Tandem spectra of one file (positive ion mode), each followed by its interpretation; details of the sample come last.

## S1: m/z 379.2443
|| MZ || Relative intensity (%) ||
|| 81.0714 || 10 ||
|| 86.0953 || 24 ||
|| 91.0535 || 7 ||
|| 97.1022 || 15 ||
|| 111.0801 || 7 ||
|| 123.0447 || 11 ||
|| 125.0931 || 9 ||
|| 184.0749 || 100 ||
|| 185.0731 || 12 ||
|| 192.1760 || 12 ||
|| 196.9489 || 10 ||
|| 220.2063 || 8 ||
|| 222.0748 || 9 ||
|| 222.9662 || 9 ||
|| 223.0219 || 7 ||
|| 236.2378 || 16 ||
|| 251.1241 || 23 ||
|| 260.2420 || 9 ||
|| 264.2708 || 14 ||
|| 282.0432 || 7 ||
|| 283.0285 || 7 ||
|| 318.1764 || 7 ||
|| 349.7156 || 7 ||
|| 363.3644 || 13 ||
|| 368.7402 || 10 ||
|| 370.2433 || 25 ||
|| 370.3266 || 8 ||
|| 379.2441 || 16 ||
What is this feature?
By mass alone: 123.0447 C7H7O2+, 111.0801 C7H11O+. RT = 11.7 min

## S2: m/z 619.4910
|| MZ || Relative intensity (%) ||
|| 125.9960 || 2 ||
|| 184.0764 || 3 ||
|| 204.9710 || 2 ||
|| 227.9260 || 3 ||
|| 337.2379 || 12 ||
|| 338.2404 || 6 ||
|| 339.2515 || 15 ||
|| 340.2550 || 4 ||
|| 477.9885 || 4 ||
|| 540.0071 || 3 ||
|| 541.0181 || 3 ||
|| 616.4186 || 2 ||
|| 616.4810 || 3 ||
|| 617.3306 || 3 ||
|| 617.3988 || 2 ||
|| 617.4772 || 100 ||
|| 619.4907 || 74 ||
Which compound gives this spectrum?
Ion formula probably C36H68NaO6+. A better scan would help confirm this. RT = 11.8 min

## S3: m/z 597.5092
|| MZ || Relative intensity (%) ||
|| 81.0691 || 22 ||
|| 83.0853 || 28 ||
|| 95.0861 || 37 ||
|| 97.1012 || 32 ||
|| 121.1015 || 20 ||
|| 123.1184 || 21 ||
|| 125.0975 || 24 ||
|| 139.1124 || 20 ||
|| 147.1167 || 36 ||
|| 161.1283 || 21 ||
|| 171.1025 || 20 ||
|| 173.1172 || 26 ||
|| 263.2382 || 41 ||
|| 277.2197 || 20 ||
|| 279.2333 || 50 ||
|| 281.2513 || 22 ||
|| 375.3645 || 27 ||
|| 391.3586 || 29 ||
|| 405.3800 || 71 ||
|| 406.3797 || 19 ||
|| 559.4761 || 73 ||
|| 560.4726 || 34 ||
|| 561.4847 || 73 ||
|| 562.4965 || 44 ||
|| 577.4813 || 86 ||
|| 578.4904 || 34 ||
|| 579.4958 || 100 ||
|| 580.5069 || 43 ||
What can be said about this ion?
Composition C36H69O6+; not identified further. A better scan would help confirm this. RT = 11.8 min

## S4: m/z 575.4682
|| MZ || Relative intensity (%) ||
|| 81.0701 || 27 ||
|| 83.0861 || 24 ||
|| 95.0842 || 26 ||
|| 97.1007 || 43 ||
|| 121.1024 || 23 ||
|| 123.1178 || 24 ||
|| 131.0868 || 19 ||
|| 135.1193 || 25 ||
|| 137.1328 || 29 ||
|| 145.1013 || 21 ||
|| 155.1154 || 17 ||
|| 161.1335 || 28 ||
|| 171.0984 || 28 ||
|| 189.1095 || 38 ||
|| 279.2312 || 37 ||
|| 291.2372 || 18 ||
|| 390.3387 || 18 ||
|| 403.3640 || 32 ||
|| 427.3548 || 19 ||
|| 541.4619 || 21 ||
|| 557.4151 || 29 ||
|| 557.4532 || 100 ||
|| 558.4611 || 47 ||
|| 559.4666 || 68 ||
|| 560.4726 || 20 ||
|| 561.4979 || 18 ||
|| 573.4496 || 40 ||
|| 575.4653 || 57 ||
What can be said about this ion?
Ion formula probably C36H63O5+. A better scan would help confirm this. RT = 11.8 min

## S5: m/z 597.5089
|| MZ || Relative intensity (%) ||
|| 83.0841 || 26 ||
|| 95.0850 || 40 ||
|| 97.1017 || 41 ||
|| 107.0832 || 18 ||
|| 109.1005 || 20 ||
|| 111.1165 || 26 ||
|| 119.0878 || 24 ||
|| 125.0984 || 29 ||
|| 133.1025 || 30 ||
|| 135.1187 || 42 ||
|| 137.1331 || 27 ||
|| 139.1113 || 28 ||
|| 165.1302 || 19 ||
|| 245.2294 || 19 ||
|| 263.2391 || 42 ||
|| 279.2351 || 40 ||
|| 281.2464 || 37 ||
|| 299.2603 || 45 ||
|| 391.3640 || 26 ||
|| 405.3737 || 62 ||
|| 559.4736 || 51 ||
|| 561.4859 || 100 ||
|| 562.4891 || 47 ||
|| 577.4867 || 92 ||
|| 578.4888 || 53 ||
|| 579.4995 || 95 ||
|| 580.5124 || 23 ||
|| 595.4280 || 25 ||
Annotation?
Ion formula probably C36H69O6+. RT = 11.8 min

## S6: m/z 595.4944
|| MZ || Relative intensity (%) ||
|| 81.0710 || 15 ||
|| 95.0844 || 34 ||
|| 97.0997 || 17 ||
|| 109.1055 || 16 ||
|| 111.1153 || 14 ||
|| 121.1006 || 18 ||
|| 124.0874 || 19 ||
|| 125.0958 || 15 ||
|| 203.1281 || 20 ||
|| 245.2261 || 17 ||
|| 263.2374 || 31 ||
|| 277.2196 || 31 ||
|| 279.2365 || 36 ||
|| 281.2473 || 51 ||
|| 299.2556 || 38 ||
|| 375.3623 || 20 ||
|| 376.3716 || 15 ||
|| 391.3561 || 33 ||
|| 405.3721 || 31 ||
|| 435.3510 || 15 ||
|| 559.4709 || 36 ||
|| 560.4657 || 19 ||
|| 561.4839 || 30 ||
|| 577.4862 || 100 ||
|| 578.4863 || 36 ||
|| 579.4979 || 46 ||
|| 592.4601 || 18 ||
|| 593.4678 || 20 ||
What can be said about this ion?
Ion formula probably C36H67O6+. RT = 11.8 min

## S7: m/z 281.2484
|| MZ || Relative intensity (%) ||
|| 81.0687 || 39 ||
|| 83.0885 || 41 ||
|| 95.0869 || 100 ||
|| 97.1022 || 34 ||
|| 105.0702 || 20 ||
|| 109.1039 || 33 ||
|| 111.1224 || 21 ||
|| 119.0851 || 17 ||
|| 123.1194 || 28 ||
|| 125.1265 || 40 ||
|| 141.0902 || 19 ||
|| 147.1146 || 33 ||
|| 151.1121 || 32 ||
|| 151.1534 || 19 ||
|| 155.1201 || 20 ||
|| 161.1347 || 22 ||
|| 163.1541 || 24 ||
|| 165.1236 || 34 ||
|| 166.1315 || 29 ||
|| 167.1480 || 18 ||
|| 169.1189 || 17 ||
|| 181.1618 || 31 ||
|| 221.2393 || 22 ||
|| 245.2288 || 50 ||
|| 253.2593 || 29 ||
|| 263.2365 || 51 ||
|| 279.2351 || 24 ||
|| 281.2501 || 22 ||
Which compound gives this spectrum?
Ion formula probably C18H33O2+. Much of the strong signal is not assigned to this ion. RT = 11.8 min

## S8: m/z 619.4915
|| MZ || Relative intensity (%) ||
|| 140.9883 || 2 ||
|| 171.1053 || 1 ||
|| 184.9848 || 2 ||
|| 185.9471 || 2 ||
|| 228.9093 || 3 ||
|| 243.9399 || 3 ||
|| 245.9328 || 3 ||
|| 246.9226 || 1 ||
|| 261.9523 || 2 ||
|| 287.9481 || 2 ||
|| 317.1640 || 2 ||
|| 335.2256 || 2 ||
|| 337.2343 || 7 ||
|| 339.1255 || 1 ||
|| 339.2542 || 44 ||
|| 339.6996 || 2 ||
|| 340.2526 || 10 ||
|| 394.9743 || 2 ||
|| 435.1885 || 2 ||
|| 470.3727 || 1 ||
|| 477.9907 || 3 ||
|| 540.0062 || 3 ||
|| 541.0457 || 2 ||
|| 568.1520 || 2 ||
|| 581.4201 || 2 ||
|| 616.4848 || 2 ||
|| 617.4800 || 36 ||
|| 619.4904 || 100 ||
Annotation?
Ion formula probably C36H68NaO6+. A better scan would help confirm this. RT = 11.9 min.
Peak assignments: m/z 619.4904 C36H68NaO6+ precursor; m/z 339.2542 C20H35O4+; m/z 337.2343 C18H34NaO4+

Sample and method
Species: Homo sapiens
MS platform: maXis 4G
Preparation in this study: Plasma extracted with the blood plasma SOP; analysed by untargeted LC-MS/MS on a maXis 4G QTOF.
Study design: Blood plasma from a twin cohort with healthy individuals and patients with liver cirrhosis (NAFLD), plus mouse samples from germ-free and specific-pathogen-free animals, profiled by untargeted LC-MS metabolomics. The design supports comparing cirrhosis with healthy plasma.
Material: blood plasma
Clinical group: healthy
Project: Nobel twin study blood plasma
Accession: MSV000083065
